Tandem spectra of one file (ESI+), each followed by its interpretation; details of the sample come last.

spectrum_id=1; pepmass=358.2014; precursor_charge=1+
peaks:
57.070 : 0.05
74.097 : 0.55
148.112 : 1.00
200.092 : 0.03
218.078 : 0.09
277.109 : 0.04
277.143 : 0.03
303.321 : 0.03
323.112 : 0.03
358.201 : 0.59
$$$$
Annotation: Tentative composition C21H28NO4+. Observed at 229 s.
Peak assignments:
- 57.070 = C4H9+
- 74.097 = C4H12N+
- 148.112 = C10H14N+
- 358.201 = C21H28NO4+ precursor

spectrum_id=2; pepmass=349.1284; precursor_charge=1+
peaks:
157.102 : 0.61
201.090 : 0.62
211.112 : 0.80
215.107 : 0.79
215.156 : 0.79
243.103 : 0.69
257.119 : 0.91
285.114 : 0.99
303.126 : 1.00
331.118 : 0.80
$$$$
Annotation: Ion C18H21O7+, likely [M+H]+ of C18H20O7; structure open. Observed at 216 s.
Peak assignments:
- 157.102 = C12H13+ (C6H8O7 lost)
- 211.112 = C15H15O+ (C3H6O6 lost)
- 215.107 = C14H15O2+ (C4H6O5 lost)
- 243.103 = C15H15O3+ (C3H6O4 lost)
- 257.119 = C16H17O3+ (C2H4O4 lost)
- 285.114 = C17H17O4+ (CH2O2 + H2O lost)
- 331.118 = C18H19O6+ (H2O lost)

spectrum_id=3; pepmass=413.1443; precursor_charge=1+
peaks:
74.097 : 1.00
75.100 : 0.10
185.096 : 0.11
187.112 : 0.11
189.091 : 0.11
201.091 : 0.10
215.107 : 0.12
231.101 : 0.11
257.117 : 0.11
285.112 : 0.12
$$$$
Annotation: Ion C19H25O10+, likely [M+H]+ of C19H24O10; structure open. Observed at 233 s.

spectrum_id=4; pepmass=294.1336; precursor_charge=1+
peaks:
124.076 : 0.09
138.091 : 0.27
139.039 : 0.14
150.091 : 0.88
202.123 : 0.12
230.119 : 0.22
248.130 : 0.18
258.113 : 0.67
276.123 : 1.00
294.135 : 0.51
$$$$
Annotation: Ion C15H20NO5+, likely [M+H]+ of C15H19NO5; structure open. Observed at 215 s.
Peak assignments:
- 124.076 = C7H10NO+ (C8H10O4 lost)
- 138.091 = C8H12NO+ (C7H8O4 lost)
- 139.039 = C7H7O3+ (C8H13NO2 lost)
- 150.091 = C9H12NO+ (C6H8O4 lost)
- 202.123 = C13H16NO+ (C2H4O4 lost)
- 230.119 = C14H16NO2+ (CH2O2 + H2O lost)
- 248.130 = C14H18NO3+ (CH2O2 lost)
- 258.113 = C15H16NO3+ (2 H2O lost)
- 276.123 = C15H18NO4+ (H2O lost)
- 294.135 = C15H20NO5+ precursor

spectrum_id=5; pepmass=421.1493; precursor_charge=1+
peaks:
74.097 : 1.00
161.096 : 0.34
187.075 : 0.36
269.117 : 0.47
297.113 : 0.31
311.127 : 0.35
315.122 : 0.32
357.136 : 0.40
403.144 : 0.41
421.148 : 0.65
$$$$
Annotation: The ion is C21H25O9+. Observed at 215 s.
Peak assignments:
- 161.096 = C11H13O+
- 187.075 = C12H11O2+
- 269.117 = C17H17O3+ (C4H8O6 lost)
- 297.113 = C18H17O4+ (C3H8O5 lost)
- 421.148 = C21H25O9+ precursor

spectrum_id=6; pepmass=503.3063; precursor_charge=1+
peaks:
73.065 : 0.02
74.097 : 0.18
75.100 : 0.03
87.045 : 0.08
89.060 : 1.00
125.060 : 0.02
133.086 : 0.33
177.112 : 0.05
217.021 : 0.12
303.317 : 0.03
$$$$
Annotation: [M+H]+ of C22H46O12, probably undecaethylene glycol, OCCOCCOCCOCCOCCOCCOCCOCCOCCOCCOCCO. Class: Organooxygen compounds. Observed at 213 s.
Candidates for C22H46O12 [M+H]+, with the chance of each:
- undecaethylene glycol, OCCOCCOCCOCCOCCOCCOCCOCCOCCOCCOCCO 0.84
- something else 0.16
Peak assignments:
- 87.045 = C4H7O2+
- 89.060 = C4H9O2+
- 133.086 = C6H13O3+
- 177.112 = C8H17O4+

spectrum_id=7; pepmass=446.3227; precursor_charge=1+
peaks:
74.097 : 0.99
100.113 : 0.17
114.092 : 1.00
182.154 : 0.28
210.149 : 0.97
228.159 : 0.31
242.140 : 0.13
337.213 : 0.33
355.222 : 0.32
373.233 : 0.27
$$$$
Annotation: [M+NH4]+ of C22H40N2O6; a weak lead is O=C(O)CCCCCC(=O)NCCCCCCCCNC(=O)CCCCCC(=O)O or something close to it. Observed at 231 s.
Peak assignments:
- 74.097 = C4H12N+
- 100.113 = C6H14N+
- 114.092 = C6H12NO+
- 182.154 = C11H20NO+
- 210.149 = C12H20NO2+
- 228.159 = C12H22NO3+
- 242.140 = C12H20NO4+

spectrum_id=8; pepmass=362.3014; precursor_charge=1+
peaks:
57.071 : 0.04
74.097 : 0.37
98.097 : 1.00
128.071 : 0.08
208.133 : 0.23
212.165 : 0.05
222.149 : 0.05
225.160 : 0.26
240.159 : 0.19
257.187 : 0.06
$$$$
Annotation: Fragments with one fitting formula: 128.071 C6H10NO2+, 98.097 C6H12N+, 74.097 C4H12N+. Candidate ion formulas, none certain: C18H40N3O4+ 0.36. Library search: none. Observed at 218 s.

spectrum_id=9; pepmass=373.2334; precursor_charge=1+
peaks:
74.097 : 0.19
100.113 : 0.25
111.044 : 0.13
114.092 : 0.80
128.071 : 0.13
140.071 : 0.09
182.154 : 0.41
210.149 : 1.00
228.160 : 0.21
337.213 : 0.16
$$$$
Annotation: [M+H]+ of C18H32N2O6; a weak lead is O=C(O)CCCCC(=O)NCCCCCCNC(=O)CCCCC(=O)O or something close to it. Observed at 232 s.
Candidates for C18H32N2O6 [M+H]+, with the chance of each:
- O=C(O)CCCCC(=O)NCCCCCCNC(=O)CCCCC(=O)O 0.25
- something else 0.75
Peak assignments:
- 74.097 = C4H12N+
- 100.113 = C6H14N+
- 111.044 = C6H7O2+
- 114.092 = C6H12NO+
- 128.071 = C6H10NO2+
- 140.071 = C7H10NO2+
- 182.154 = C11H20NO+ (C7H13NO5 lost)
- 210.149 = C12H20NO2+ (C6H13NO4 lost)
- 228.160 = C12H22NO3+ (C6H11NO3 lost)
- 337.213 = C18H29N2O4+ (2 H2O lost)

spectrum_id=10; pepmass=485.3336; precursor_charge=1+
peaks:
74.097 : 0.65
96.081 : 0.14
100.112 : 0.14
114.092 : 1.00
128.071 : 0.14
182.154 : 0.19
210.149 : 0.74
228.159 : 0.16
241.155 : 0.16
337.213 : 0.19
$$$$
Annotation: Ion C24H45N4O6+, likely [M+H]+ of C24H44N4O6; structure open. This scan alone may not settle the call. Observed at 230 s.
Peak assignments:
- 74.097 = C4H12N+
- 96.081 = C6H10N+
- 100.112 = C6H14N+
- 114.092 = C6H12NO+
- 128.071 = C6H10NO2+
- 182.154 = C11H20NO+
- 210.149 = C12H20NO2+
- 241.155 = C12H21N2O3+
- 337.213 = C18H29N2O4+ (C6H16N2O2 lost)

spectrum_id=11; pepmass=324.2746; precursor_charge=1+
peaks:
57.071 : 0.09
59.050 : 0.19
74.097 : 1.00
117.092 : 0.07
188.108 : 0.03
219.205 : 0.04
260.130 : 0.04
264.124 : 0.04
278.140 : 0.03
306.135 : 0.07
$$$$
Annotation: Tentative composition C16H38NO5+. Observed at 223 s.
Peak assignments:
- 57.071 = C4H9+
- 59.050 = C3H7O+
- 117.092 = C6H13O2+

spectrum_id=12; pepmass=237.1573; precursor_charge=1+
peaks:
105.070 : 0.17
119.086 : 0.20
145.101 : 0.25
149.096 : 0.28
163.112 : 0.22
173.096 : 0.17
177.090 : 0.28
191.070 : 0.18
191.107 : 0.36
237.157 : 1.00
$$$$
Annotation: The ion is C11H22N2NaO2+. Another ion of the same compound would help confirm this. Observed at 240 s.
Peak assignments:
- 105.070 = C8H9+ (C3H13N2NaO2 lost)
- 119.086 = C9H11+ (C2H11N2NaO2 lost)
- 145.101 = C11H13+ (H9N2NaO2 lost)
- 149.096 = C10H13O+ (CH9N2NaO lost)
- 163.112 = C11H15O+ (H7N2NaO lost)
- 237.157 = C11H22N2NaO2+ precursor

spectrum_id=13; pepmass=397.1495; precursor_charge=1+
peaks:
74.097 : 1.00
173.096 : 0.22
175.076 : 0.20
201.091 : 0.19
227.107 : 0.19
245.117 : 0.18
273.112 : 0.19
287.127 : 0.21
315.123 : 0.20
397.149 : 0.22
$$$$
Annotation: Ion C19H25O9+, likely [M+H]+ of C19H24O9; structure open. Observed at 225 s.
Peak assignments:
- 173.096 = C12H13O+
- 175.076 = C11H11O2+
- 227.107 = C15H15O2+ (C4H10O7 lost)
- 245.117 = C15H17O3+ (C4H8O6 lost)
- 315.123 = C18H19O5+ (CH6O4 lost)
- 397.149 = C19H25O9+ precursor

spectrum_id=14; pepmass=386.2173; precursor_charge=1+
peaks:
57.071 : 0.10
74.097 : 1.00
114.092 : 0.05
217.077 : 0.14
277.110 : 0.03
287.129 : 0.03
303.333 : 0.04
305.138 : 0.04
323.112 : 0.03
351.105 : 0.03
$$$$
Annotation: Tentative composition C19H32NO7+. This scan alone may not settle the call. Observed at 224 s.
Peak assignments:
- 57.071 = C4H9+

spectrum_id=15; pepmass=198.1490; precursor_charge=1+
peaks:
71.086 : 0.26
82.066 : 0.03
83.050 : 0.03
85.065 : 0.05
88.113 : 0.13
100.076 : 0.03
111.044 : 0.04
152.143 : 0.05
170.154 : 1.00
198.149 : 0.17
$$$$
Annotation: [M+H-H2O]+ of C11H21NO3; a weak lead is 6-oxo-6-(pentylamino)hexanoic acid, CCCCCNC(=O)CCCCC(=O)O or something close to it. Observed at 239 s.
Candidates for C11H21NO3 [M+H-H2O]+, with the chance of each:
- 6-oxo-6-(pentylamino)hexanoic acid, CCCCCNC(=O)CCCCC(=O)O 0.36
- 6-(2-methylbutylamino)-6-oxohexanoic acid, CCC(C)CNC(=O)CCCCC(=O)O 0.16
- 6-(3-methylbutylamino)-6-oxohexanoic acid, CC(C)CCNC(=O)CCCCC(=O)O 0.05
- something else 0.43
Peak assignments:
- 71.086 = C5H11+ (C6H9NO2 lost)
- 85.065 = C5H9O+ (C6H11NO lost)
- 88.113 = C5H14N+ (C6H6O2 lost)
- 152.143 = C10H18N+ (CH2O2 lost)
- 170.154 = C10H20NO+ (CO lost)
- 198.149 = C11H20NO2+ precursor

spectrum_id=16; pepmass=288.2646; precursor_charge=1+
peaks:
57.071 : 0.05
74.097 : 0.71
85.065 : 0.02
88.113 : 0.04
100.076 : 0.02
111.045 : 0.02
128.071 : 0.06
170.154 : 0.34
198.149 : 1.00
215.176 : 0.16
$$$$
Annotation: Candidate ion formulas, none certain: C15H34N3O2+ 0.58. If right, neutral C15H33N3O2, [M+H]+. If C15H34N3O2+: main product ions: 215.176 C11H23N2O2+, 170.154 C10H20NO+, 128.071 C6H10NO2+, 74.097 C4H12N+, 57.071 C4H9+. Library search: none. Observed at 239 s.

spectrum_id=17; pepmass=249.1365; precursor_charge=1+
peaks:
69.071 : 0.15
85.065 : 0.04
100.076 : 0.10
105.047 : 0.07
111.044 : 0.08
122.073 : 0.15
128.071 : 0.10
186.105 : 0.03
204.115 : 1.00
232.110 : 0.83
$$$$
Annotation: Ion C11H22ClN2O2+, likely [M+H]+ of C11H21ClN2O2; structure open. Observed at 241 s.
Candidates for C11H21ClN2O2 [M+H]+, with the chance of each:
- NC(=O)CCCCC(=O)NCCCCCCl (in silico) 0.21
- something else 0.79
Peak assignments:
- 69.071 = C5H9+ (C6H13ClN2O2 lost)
- 100.076 = C5H10NO+ (C6H12ClNO lost)
- 105.047 = C5H10Cl+ (C6H12N2O2 lost)
- 111.044 = C6H7O2+ (C5H15ClN2 lost)
- 122.073 = C5H13ClN+ (C6H9NO2 lost)
- 128.071 = C6H10NO2+ (C5H12ClN lost)
- 204.115 = C10H19ClNO+ (CH3NO lost)
- 232.110 = C11H19ClNO2+ (NH3 lost)

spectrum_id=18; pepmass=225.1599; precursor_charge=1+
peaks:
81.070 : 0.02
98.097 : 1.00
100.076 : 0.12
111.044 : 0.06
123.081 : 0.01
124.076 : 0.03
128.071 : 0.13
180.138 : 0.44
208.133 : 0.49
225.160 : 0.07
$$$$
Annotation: [M+H]+ of C12H20N2O2; best candidate, uncertain: N',N'-bis(prop-2-enyl)hexanediamide, C=CCN(CC=C)C(=O)CCCCC(N)=O. Observed at 218 s.
Candidates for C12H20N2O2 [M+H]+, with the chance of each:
- N',N'-bis(prop-2-enyl)hexanediamide, C=CCN(CC=C)C(=O)CCCCC(N)=O 0.59
- 6-(7-azabicyclo[4.1.0]heptan-7-yl)-6-oxohexanamide, NC(=O)CCCCC(=O)N1C2CCCCC21 0.04
- something else 0.37
Peak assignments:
- 98.097 = C6H12N+ (C6H9NO2 lost)
- 100.076 = C5H10NO+ (C7H11NO lost)
- 111.044 = C6H7O2+ (C6H14N2 lost)
- 128.071 = C6H10NO2+ (C6H11N lost)
- 180.138 = C11H18NO+ (CH3NO lost)
- 208.133 = C12H18NO2+ (NH3 lost)
- 225.160 = C12H21N2O2+ precursor

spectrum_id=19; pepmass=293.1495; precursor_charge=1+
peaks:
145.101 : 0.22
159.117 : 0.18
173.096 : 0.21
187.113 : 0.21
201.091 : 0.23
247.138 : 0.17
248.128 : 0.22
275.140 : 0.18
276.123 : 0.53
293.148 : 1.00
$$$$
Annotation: Precursor loses NH3 to 276.123, H2O to 275.140, CH3NO to 248.128. Fragments with one fitting formula: 159.117 C12H15+, 145.101 C11H13+. Formula: undetermined. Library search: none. Observed at 214 s.

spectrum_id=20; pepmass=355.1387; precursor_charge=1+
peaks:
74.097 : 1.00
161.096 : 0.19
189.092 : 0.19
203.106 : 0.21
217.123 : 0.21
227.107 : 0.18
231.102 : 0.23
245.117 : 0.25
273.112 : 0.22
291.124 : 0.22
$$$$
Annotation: Ion C17H23O8+, likely [M+H]+ of C17H22O8; structure open. Observed at 218 s.
Peak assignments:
- 161.096 = C11H13O+ (C6H10O7 lost)
- 189.092 = C12H13O2+ (C5H10O6 lost)
- 203.106 = C13H15O2+ (C4H8O6 lost)
- 217.123 = C14H17O2+ (C3H6O6 lost)
- 227.107 = C15H15O2+ (C2H8O6 lost)
- 231.102 = C14H15O3+ (C3H8O5 lost)
- 245.117 = C15H17O3+ (C2H6O5 lost)
- 273.112 = C16H17O4+ (CH6O4 lost)
- 291.124 = C16H19O5+ (CH2O2 + H2O lost)

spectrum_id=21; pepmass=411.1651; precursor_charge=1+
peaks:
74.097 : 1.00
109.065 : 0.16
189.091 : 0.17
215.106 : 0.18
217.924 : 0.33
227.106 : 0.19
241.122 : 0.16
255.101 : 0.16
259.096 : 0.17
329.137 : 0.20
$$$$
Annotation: Ion C20H27O9+, likely [M+H]+ of C20H26O9; structure open. Observed at 232 s.

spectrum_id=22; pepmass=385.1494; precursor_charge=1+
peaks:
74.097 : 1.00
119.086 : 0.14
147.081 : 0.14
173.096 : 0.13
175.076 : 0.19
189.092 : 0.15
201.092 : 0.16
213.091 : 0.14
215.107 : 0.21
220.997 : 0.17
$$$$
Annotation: Tentative composition C18H25O9+. Observed at 234 s.
Peak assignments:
- 119.086 = C9H11+
- 147.081 = C10H11O+
- 173.096 = C12H13O+
- 175.076 = C11H11O2+
- 189.092 = C12H13O2+ (C6H12O7 lost)
- 201.092 = C13H13O2+ (C5H12O7 lost)
- 215.107 = C14H15O2+ (C4H10O7 lost)

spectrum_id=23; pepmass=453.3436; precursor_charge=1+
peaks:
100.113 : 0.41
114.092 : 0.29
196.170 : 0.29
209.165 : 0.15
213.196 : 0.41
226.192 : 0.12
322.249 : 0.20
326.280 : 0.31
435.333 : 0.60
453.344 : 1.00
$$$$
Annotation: Ion C24H45N4O4+, likely [M+H]+ of C24H44N4O4; structure open. Observed at 238 s.
Candidates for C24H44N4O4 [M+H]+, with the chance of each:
- O=C1CCCCCNC(=O)CCCCCNC(=O)CCCCC(=O)NCCCCCCN1 (in silico) 0.09
- O=C1CCCCC(=O)NCCCCCCNC(=O)CCCCC(=O)NCCCCCCN1 0.08
- O=C1CCCCCNC(=O)CCCCCNC(=O)CCCCCNC(=O)CCCCCN1 0.06
- something else 0.77
Peak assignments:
- 100.113 = C6H14N+
- 114.092 = C6H12NO+
- 196.170 = C12H22NO+
- 209.165 = C12H21N2O+
- 213.196 = C12H25N2O+
- 226.192 = C12H24N3O+
- 322.249 = C18H32N3O2+ (C6H13NO2 lost)
- 453.344 = C24H45N4O4+ precursor

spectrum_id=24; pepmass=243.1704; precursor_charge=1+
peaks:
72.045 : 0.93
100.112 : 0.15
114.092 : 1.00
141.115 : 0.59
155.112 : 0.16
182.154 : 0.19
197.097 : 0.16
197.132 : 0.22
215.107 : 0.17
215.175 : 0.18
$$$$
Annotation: Tentative composition C12H23N2O3+. Observed at 234 s.
Peak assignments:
- 72.045 = C3H6NO+ (C9H17NO2 lost)
- 100.112 = C6H14N+ (C6H9NO3 lost)
- 114.092 = C6H12NO+ (C6H11NO2 lost)
- 182.154 = C11H20NO+ (CH3NO2 lost)
- 215.175 = C11H23N2O2+ (CO lost)

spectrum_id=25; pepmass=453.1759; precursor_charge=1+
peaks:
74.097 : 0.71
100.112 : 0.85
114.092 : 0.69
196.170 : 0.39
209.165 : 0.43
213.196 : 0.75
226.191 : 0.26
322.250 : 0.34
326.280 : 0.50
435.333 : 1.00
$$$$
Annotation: Tentative composition C22H29O10+. This spectrum alone may not be enough to confirm it. Some main peaks are unassigned, so the spectrum may be mixed. Observed at 236 s.

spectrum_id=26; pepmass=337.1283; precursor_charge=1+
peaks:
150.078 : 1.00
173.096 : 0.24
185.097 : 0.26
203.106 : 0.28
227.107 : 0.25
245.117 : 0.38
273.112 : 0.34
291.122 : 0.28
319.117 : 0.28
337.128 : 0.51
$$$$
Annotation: Ion C17H21O7+, likely [M+H]+ of C17H20O7; structure open. This scan alone may not settle the call. Observed at 224 s.
Peak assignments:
- 173.096 = C12H13O+ (C5H8O6 lost)
- 185.097 = C13H13O+ (C4H8O6 lost)
- 227.107 = C15H15O2+ (C2H6O5 lost)
- 245.117 = C15H17O3+ (C2H4O4 lost)
- 337.128 = C17H21O7+ precursor

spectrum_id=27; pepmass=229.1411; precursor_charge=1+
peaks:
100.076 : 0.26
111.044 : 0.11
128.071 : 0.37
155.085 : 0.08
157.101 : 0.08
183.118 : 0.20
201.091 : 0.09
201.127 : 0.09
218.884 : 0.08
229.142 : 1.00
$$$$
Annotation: Formula: undetermined. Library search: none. Observed at 221 s.

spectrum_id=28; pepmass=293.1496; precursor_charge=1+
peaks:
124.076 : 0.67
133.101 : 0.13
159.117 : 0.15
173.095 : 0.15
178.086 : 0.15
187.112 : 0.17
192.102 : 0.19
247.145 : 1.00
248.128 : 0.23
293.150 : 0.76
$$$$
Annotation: Ion C15H21N2O4+, likely [M+H]+ of C15H20N2O4; structure open. Observed at 239 s.
Peak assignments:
- 124.076 = C7H10NO+ (C8H11NO3 lost)
- 133.101 = C10H13+ (C5H8N2O4 lost)
- 159.117 = C12H15+ (C3H6N2O4 lost)
- 178.086 = C10H12NO2+ (C5H9NO2 lost)
- 187.112 = C13H15O+ (C2H6N2O3 lost)
- 192.102 = C11H14NO2+ (C4H7NO2 lost)
- 247.145 = C14H19N2O2+ (CH2O2 lost)
- 248.128 = C14H18NO3+ (CH3NO lost)
- 293.150 = C15H21N2O4+ precursor

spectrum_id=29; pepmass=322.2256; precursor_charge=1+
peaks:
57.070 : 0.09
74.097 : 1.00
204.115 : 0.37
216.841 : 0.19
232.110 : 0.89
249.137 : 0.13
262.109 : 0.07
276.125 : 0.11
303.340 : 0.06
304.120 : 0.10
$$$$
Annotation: Fragments with one fitting formula: 74.097 C4H12N+, 57.070 C4H9+. Formula: undetermined. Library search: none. Observed at 241 s.

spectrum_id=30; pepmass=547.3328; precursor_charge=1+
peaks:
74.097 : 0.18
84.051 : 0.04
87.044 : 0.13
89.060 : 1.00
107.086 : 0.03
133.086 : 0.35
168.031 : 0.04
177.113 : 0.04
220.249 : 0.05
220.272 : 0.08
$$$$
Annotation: [M+H]+ of C24H50O13, probably dodecaethylene glycol, OCCOCCOCCOCCOCCOCCOCCOCCOCCOCCOCCOCCO. Observed at 225 s.
Candidates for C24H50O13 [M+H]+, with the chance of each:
- dodecaethylene glycol, OCCOCCOCCOCCOCCOCCOCCOCCOCCOCCOCCOCCO 0.82
- something else 0.18
Peak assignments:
- 87.044 = C4H7O2+
- 89.060 = C4H9O2+
- 133.086 = C6H13O3+

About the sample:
Source given for the study: environmental samples
Instrument: Q Exactive HF
Preparation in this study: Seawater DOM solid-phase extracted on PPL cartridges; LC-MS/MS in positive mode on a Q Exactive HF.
Method: LC-MS/MS positive mode, Q Exactive HF
Extract: PPL solid-phase extraction
Material: seawater dissolved organic matter
Setting: incubation experiment E1
Title: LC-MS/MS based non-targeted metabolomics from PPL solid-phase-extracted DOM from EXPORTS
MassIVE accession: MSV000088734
